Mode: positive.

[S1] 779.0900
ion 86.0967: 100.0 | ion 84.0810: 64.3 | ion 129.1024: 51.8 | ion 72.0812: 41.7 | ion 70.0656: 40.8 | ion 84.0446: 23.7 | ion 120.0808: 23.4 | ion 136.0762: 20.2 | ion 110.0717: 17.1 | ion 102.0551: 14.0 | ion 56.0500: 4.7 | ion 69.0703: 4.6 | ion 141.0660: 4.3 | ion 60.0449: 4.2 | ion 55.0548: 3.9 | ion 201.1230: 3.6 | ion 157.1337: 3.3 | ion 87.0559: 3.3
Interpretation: Small ions: 136.0762 C8H10NO+, 129.1024 C6H13N2O+, 120.0808 C8H10N+, 102.0551 C4H8NO2+, 86.0967 C5H12N+, 84.0810 C5H10N+, 84.0446 C4H6NO+, 72.0812 C4H10N+, 70.0656 C4H8N+. Often a marker: 136.0762 (tyrosine immonium), 120.0808 (phenylalanine immonium), 86.0967 (leucine or isoleucine immonium); isomers are possible. No formula scored well. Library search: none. Eluted at 4.6 min.

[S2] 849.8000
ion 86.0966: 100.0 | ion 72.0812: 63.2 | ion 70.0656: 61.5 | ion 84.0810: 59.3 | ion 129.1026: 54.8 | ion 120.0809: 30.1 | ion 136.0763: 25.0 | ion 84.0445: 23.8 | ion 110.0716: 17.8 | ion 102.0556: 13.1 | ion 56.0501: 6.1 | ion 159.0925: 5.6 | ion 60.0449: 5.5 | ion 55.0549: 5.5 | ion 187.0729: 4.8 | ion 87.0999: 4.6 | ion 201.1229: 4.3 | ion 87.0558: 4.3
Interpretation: Small ions: 159.0925 C10H11N2+, 136.0763 C8H10NO+, 129.1026 C6H13N2O+, 120.0809 C8H10N+, 102.0556 C4H8NO2+, 86.0966 C5H12N+, 84.0810 C5H10N+, 84.0445 C4H6NO+, 72.0812 C4H10N+, 70.0656 C4H8N+, 60.0449 C2H6NO+, 56.0501 C3H6N+, 55.0549 C4H7+. Often a marker: 136.0763 (tyrosine immonium), 120.0809 (phenylalanine immonium), 86.0966 (leucine or isoleucine immonium); isomers are possible. No formula scored well. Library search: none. Eluted at 4.6 min.

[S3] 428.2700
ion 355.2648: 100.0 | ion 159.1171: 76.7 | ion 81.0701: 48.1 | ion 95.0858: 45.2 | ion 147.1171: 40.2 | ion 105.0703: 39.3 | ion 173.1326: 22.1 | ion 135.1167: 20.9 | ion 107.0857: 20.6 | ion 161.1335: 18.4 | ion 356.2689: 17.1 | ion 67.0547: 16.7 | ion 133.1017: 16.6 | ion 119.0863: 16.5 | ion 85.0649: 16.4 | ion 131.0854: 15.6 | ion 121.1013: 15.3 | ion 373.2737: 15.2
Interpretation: Small ions: 173.1326 C13H17+, 161.1335 C12H17+, 159.1171 C12H15+, 147.1171 C11H15+, 135.1167 C10H15+, 133.1017 C10H13+, 131.0854 C10H11+, 121.1013 C9H13+, 119.0863 C9H11+, 107.0857 C8H11+, 105.0703 C8H9+, 95.0858 C7H11+, 85.0649 C5H9O+, 81.0701 C6H9+, 67.0547 C5H7+. No formula scored well. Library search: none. Eluted at 4.6 min.

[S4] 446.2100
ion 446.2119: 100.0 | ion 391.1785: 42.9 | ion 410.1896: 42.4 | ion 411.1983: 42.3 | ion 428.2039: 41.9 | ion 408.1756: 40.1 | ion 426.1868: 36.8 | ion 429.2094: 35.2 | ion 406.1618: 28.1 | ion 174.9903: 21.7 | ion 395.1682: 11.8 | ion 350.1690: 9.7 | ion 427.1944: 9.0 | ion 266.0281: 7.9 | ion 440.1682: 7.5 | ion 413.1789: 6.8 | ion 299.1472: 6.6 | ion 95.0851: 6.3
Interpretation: Mass differences fit 2 H2O to 410.1896. Small ions: 95.0851 C7H11+. No formula scored well. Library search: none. Eluted at 5.7 min.

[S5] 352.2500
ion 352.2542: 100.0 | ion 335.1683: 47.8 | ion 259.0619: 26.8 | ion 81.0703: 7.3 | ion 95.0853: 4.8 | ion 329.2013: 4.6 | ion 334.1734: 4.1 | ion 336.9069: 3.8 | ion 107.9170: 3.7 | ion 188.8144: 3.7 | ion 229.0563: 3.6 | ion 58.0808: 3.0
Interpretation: Small ions: 95.0853 C7H11+, 81.0703 C6H9+. No formula scored well. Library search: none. Eluted at 6.5 min.

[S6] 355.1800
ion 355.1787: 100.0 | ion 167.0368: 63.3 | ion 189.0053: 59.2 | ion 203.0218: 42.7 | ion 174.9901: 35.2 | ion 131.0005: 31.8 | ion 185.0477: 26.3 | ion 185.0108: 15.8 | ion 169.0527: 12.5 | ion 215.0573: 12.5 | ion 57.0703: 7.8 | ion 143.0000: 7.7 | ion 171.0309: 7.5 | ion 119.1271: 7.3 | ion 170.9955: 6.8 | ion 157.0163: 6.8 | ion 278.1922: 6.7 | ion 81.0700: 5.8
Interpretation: Small ions: 81.0700 C6H9+, 57.0703 C4H9+. No formula scored well. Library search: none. Eluted at 6.5 min.

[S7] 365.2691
ion 123.0442: 100.0 = C7H7O2+ | ion 333.2426: 27.6 = C21H33O3+ | ion 347.2970: 3.8 | ion 124.0478: 3.2 | ion 69.0702: 2.5 | ion 263.7068: 2.3 | ion 332.1748: 2.2 | ion 355.1848: 2.2 | ion 211.9152: 2.2 | ion 87.9964: 2.1
Interpretation: Likely formula C22H36O4 ([M+H]+, ion C22H37O4+). This scan alone may not settle the call. Estimated probability 0.87. Eluted at 7.1 min.

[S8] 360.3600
ion 360.3633: 100.0 = C25H46N+ (precursor) | ion 91.0544: 57.2 = C7H7+ | ion 337.2053: 39.0 | ion 319.1951: 35.8 | ion 268.3004: 34.1 = C18H38N+ | ion 58.0657: 20.2 = C3H8N+ | ion 338.2079: 3.6 | ion 81.0701: 2.4 = C6H9+ | ion 105.0697: 2.1 | ion 320.2005: 2.1 | ion 149.0126: 2.0 | ion 129.0551: 2.0 | ion 69.0701: 2.0 | ion 56.9652: 1.9 | ion 117.0694: 1.7 | ion 144.0038: 1.5
Interpretation: [M]+ of C25H46N; a weak lead is Cetalkonium, CCCCCCCCCCCCCCCC[N+](C)(C)Cc1ccccc1 or something close to it. Likely class: Benzene and substituted derivatives. Estimated probability 0.63. Eluted at 7.3 min.
Structure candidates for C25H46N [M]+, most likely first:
  Cetalkonium, CCCCCCCCCCCCCCCC[N+](C)(C)Cc1ccccc1: 0.63
  none of these: 0.37

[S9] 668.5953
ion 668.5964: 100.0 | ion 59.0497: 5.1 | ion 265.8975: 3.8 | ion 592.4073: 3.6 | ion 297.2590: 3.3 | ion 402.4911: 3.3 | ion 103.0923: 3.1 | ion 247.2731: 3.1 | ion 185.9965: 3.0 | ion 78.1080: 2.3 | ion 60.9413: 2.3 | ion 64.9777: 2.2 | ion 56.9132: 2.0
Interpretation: The ion is C42H79NNaO3+. This ion alone may not settle the call. Eluted at 8.7 min.

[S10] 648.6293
ion 264.2684: 100.0 = C18H34N+ | ion 265.2722: 6.7 | ion 604.3278: 5.7 | ion 636.8976: 5.6 | ion 581.3978: 5.4 | ion 252.2661: 5.4 | ion 560.8667: 5.0 | ion 203.8009: 4.8 | ion 212.9605: 4.5 | ion 51.9645: 4.1 | ion 88.0228: 3.7
Interpretation: Likely formula C42H81NO3 ([M+H]+, ion C42H82NO3+). Estimated probability 0.82. Eluted at 10.6 min.

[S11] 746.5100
ion 120.9664: 100.0 | ion 164.0086: 93.5 = C2H8NNaO4P+ | ion 703.4665: 37.1 = C39H69NaO7P+ | ion 95.0857: 28.3 = C7H11+ | ion 67.0546: 26.6 = C5H7+ | ion 605.4916: 23.4 | ion 79.0545: 21.5 = C6H7+ | ion 81.0701: 21.4 = C6H9+ | ion 64.9778: 20.4 | ion 93.0700: 19.5 = C7H9+ | ion 279.2682: 18.4 = C19H35O+ | ion 69.0338: 11.8 = C4H5O+ | ion 121.1013: 11.6 = C9H13+ | ion 463.2229: 11.4 = C23H37NaO6P+ | ion 200.9520: 11.1 | ion 69.0702: 8.7 = C5H9+ | ion 135.1174: 8.3 = C10H15+ | ion 135.0033: 8.1
Interpretation: Tentative composition C41H74NNaO7P+. Estimated probability 0.86. Eluted at 11.8 min.

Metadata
Source: Mus musculus
Instrument: Q Exactive
Study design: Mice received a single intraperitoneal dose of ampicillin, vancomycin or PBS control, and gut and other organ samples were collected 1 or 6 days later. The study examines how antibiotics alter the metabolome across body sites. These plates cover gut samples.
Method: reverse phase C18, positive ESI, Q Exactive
Extract: methanol-water (1:1)
Study: ABX 3D Mouse Plates 1-16
